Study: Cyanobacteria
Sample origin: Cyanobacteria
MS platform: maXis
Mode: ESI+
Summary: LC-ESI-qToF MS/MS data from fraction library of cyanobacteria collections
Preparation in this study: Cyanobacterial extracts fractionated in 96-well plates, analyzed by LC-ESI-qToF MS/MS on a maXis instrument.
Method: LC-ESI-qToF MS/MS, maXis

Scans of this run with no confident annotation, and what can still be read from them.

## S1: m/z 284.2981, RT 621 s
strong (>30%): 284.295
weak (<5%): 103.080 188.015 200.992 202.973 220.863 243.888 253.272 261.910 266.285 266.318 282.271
Ion formula probably C18H38NO+. This scan alone may not settle the call.

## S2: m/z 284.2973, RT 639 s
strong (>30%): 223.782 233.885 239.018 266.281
Ion formula probably C18H38NO+.

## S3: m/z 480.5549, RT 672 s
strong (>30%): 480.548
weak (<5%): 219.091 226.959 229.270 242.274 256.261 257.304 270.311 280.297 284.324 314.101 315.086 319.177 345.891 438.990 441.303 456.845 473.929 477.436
Ion formula probably C33H70N+. This scan alone may not settle the call.

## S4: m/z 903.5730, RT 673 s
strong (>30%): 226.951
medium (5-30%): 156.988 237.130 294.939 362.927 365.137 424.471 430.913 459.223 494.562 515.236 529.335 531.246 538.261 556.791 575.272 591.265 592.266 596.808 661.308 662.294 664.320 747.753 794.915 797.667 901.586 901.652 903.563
Ion formula probably C55H75N4O7+. This scan alone may not settle the call. Much of the strong signal is not assigned to this ion.

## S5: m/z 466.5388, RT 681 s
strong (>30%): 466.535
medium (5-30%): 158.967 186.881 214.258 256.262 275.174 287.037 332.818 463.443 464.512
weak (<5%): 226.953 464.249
Ion formula probably C32H68N+. This scan alone may not settle the call.

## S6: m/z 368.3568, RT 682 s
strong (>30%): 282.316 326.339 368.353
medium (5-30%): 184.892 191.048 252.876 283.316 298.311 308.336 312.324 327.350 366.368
Ion formula probably C23H46NO2+.
Peak formulas, by exact mass: 282.316 = C19H40N+ (C4H6O2 lost); 298.311 = C19H40NO+ (C4H6O lost); 312.324 = C20H42NO+ (C3H4O lost); 326.339 = C21H44NO+ (C2H2O lost); 368.353 = C23H46NO2+ (precursor)

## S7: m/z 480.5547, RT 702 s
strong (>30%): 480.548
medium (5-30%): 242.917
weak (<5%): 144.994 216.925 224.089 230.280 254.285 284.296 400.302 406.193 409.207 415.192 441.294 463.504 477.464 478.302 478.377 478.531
Ion formula probably C33H70N+. This scan alone may not settle the call.

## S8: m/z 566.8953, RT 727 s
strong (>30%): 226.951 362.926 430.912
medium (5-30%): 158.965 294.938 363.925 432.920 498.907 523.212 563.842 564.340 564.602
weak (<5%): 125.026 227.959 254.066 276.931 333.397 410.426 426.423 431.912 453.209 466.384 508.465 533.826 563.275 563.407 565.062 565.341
Likely inorganic or metal-containing ion.

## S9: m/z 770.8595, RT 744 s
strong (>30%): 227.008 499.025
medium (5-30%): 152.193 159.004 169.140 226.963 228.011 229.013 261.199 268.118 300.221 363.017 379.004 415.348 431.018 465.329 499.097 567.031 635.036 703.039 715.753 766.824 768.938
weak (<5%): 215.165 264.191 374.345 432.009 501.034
Reads as salt cluster ion (C11H7O18F6Na10+). This scan alone may not settle the call.
